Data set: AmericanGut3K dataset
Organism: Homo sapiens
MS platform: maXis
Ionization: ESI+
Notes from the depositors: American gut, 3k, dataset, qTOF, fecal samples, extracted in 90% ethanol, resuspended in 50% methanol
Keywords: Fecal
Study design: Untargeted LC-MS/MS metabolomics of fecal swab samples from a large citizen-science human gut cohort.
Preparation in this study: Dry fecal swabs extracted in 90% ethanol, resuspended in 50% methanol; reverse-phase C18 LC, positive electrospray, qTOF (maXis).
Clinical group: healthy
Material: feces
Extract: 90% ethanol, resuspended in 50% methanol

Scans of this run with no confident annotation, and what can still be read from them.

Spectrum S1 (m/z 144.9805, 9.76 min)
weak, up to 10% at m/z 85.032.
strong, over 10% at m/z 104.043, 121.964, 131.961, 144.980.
Reads as inorganic or metal-containing ion.

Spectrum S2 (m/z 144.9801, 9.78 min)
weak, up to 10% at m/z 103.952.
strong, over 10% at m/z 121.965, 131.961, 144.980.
Reads as inorganic or metal-containing ion.

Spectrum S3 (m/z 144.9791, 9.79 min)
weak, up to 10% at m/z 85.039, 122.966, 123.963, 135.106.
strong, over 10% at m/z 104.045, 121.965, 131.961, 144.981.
Reads as inorganic or metal-containing ion.

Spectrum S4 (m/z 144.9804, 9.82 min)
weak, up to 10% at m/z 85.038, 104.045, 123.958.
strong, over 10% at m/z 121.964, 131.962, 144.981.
Best ion formula, uncertain: C2H7ClO3P+. This scan alone may not settle the call. Much of the strong signal is not assigned to this ion.

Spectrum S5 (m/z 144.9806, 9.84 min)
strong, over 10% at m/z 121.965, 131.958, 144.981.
Reads as inorganic or metal-containing ion.

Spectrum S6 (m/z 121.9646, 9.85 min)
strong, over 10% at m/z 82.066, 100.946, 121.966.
Reads as inorganic or metal-containing ion. This scan alone may not settle the call.

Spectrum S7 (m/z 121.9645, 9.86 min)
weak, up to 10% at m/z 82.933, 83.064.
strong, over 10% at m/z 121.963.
Reads as inorganic or metal-containing ion. This scan alone may not settle the call.

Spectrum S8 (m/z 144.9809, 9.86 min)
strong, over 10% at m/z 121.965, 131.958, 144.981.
Best ion formula, uncertain: C2H7ClO3P+. This scan alone may not settle the call. Much of the strong signal is not assigned to this ion.

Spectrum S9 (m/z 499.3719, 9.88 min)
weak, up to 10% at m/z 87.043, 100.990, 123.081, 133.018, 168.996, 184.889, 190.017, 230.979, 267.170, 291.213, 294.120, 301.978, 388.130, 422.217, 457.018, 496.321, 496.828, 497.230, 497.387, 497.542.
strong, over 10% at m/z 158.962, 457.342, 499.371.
Low-mass fragments fit 123.081 C8H11O+, 87.043 C4H7O2+. No formula scored well. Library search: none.

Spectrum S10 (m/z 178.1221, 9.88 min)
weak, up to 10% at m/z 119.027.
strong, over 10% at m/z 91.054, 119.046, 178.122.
Best ion formula, uncertain: C11H16NO+.

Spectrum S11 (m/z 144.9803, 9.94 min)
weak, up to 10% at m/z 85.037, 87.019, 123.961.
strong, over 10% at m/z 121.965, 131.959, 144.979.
Reads as inorganic or metal-containing ion.

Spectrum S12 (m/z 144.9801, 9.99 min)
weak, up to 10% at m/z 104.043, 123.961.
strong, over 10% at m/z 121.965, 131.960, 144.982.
Reads as inorganic or metal-containing ion.

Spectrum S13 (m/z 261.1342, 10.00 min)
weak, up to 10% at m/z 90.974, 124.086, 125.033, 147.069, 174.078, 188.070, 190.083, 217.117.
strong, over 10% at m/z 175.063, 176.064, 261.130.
Candidate ion formulas, none certain: C13H17N4O2+ (63% of fragment height). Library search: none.

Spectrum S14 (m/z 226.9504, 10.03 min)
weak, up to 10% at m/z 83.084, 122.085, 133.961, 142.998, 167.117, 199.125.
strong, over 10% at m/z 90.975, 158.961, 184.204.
Reads as salt cluster ion (C3H3O6Na4+).

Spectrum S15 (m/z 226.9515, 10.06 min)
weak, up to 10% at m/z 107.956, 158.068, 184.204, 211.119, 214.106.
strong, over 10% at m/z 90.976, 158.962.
Reads as salt cluster ion (C3H3O6Na4+).

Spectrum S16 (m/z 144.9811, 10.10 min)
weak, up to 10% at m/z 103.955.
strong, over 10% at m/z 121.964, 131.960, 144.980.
Reads as inorganic or metal-containing ion.

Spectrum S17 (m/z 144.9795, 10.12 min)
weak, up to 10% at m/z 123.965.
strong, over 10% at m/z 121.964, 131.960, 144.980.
Best ion formula, uncertain: C2H7ClO3P+. This scan alone may not settle the call. Much of the strong signal is not assigned to this ion.

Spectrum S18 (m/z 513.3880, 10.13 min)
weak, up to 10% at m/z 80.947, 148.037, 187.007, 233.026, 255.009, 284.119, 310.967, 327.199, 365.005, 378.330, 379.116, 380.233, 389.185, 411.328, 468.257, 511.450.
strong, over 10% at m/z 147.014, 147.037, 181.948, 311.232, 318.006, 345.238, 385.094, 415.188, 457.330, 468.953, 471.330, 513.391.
Best ion formula, uncertain: C33H53O4+. This scan alone may not settle the call.

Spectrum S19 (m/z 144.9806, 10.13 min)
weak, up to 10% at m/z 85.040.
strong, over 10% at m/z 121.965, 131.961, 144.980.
Best ion formula, uncertain: C2H7ClO3P+. This scan alone may not settle the call. Much of the strong signal is not assigned to this ion.
